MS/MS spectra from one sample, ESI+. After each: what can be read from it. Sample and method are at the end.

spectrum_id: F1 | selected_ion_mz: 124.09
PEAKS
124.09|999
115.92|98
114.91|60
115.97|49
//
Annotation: The ion is C6H10N3+. This scan alone may not settle the call. Elutes at 665 s.

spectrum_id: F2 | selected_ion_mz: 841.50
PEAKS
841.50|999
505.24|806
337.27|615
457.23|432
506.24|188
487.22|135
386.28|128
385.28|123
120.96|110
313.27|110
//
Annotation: The ion is C46H75NaO10P+. Another ion of the same compound would help confirm this. Confidence 0.96. Elutes at 692 s.

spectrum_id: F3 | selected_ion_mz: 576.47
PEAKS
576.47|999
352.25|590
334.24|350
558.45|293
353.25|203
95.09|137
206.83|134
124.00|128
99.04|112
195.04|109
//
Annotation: Tentative composition C32H66NO5S+. The call may need more than this one scan. Elutes at 683 s.

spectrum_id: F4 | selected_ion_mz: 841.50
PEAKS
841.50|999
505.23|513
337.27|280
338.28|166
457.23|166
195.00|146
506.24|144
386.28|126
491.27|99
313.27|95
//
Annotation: Tentative composition C46H75NaO10P+. Another ion of the same compound would help confirm this. Confidence 0.50. Elutes at 679 s.

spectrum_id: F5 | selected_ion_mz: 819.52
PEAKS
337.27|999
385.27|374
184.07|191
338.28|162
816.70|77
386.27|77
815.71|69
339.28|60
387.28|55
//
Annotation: Tentative composition C46H76O10P+. Elutes at 661 s.

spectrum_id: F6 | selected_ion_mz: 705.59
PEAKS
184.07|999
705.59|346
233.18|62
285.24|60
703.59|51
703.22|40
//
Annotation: The ion is C39H82N2O6P+. Likely class: Sphingolipids. This scan alone may not settle the call. Confidence 0.98. Elutes at 663 s.

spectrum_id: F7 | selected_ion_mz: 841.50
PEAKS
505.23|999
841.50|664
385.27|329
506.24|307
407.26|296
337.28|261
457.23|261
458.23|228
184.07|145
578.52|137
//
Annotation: Tentative composition C46H75NaO10P+. Elutes at 672 s.

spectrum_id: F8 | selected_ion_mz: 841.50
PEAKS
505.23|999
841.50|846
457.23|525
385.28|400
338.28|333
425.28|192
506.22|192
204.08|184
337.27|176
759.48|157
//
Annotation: Tentative composition C46H75NaO10P+. Elutes at 674 s.

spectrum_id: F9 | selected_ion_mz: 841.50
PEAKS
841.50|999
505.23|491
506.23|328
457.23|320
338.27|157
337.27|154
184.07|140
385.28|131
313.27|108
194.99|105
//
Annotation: The ion is C46H75NaO10P+. Another ion of the same compound would help confirm this. Confidence 0.97. Elutes at 702 s.

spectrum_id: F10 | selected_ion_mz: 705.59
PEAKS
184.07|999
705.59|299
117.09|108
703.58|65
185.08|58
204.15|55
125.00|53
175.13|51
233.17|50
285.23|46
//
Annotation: The ion is C39H82N2O6P+. Likely class: Sphingolipids. This scan alone may not settle the call. Confidence 0.96. Elutes at 670 s.

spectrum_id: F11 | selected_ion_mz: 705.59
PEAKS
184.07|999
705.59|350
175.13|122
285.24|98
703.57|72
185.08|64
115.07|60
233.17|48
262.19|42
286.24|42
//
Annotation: The ion is C39H82N2O6P+. Likely class: Sphingolipids. This scan alone may not settle the call. Confidence 0.97. Elutes at 672 s.

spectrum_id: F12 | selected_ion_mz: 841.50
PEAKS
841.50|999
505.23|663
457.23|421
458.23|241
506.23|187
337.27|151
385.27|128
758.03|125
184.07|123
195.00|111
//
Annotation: The ion is C46H75NaO10P+. Another ion of the same compound would help confirm this. Confidence 0.97. Elutes at 685 s.

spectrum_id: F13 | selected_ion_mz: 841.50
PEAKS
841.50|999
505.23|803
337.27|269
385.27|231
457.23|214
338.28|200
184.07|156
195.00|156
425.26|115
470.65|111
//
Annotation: Tentative composition C46H75NaO10P+. Another ion of the same compound would help confirm this. Confidence 0.79. Elutes at 690 s.

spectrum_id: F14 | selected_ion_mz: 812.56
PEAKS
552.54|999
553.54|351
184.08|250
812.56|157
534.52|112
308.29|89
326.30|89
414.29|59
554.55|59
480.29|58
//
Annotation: C41H83NO12P+; most likely C41H82NO12P as [M+H]+. No structure assigned. This scan alone may not settle the call. Confidence 0.79. Elutes at 639 s.

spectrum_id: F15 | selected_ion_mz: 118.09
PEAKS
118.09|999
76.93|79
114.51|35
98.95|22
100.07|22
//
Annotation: The ion is C5H12NO2+. This scan alone may not settle the call. Elutes at 655 s.

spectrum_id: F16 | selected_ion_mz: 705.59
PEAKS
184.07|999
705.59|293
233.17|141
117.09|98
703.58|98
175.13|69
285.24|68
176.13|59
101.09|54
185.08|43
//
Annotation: The ion is C39H82N2O6P+. This scan alone may not settle the call. Confidence 0.97. Elutes at 666 s.

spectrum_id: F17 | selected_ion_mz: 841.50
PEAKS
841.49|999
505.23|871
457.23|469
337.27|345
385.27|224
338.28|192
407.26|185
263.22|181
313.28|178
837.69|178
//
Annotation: Tentative composition C46H75NaO10P+. Another ion of the same compound would help confirm this. Confidence 0.68. Elutes at 676 s.

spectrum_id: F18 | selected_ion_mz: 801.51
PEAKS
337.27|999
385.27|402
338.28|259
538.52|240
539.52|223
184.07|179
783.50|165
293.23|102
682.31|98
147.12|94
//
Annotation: Tentative composition C41H79KO10P+. Elutes at 691 s.

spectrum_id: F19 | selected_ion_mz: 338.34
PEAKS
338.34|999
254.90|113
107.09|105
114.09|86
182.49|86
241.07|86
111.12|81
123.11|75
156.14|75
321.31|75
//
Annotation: Tentative composition C22H44NO+. This scan alone may not settle the call. Elutes at 680 s.

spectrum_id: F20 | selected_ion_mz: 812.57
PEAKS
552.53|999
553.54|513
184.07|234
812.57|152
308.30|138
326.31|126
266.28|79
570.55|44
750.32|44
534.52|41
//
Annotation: C41H83NO12P+; most likely C41H82NO12P as [M+H]+. No structure assigned. This scan alone may not settle the call. Confidence 0.79. Elutes at 645 s.

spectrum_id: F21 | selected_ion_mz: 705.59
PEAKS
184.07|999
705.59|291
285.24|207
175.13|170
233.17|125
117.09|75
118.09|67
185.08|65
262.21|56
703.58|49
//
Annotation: The ion is C39H82N2O6P+. Likely class: Sphingolipids. This scan alone may not settle the call. Confidence 0.97. Elutes at 669 s.

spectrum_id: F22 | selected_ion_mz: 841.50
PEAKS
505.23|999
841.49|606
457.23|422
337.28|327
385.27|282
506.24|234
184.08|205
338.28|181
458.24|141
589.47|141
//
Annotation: The ion is C46H75NaO10P+. Another ion of the same compound would help confirm this. Confidence 0.96. Elutes at 683 s.

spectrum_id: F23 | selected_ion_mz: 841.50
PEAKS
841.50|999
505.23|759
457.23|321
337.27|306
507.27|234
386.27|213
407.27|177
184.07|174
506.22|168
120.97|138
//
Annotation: The ion is C46H75NaO10P+. Another ion of the same compound would help confirm this. Confidence 0.96. Elutes at 691 s.

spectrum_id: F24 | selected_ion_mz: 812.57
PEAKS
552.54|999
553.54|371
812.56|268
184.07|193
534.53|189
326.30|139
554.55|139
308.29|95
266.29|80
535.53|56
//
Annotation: C41H83NO12P+; most likely C41H82NO12P as [M+H]+. No structure assigned. This scan alone may not settle the call. Confidence 0.79. Elutes at 643 s.

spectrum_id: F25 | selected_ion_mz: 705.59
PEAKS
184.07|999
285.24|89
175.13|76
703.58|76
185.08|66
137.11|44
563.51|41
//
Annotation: The ion is C39H82N2O6P+. Likely class: Sphingolipids. This scan alone may not settle the call. Confidence 0.96. Elutes at 674 s.

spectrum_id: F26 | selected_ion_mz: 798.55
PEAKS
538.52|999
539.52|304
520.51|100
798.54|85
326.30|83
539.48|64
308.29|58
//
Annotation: Probably PI-Cer 34:0;O3, C40H80NO12P, as [M+H]+. This scan alone may not settle the call. Confidence 0.78. Elutes at 607 s.

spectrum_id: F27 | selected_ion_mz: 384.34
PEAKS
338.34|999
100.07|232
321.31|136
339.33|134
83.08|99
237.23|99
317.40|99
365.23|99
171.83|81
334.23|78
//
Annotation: Tentative composition C23H46NO3+. This scan alone may not settle the call. Confidence 0.89. Elutes at 615 s.

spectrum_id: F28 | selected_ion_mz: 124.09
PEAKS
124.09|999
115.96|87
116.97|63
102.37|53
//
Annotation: The ion is C6H10N3+. This scan alone may not settle the call. Elutes at 697 s.

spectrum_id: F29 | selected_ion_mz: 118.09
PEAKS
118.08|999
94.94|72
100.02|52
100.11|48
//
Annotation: Tentative composition C5H12NO2+. This scan alone may not settle the call. Elutes at 721 s.

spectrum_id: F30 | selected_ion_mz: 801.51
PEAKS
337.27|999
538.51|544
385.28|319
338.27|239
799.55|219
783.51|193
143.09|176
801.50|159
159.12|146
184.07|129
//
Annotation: Tentative composition C44H75NaO9P+. Another ion of the same compound would help confirm this. Confidence 0.59. Elutes at 697 s.

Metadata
Mass spectrometer: maXis
Run type: blank
Data set: CalTech murine model autism study
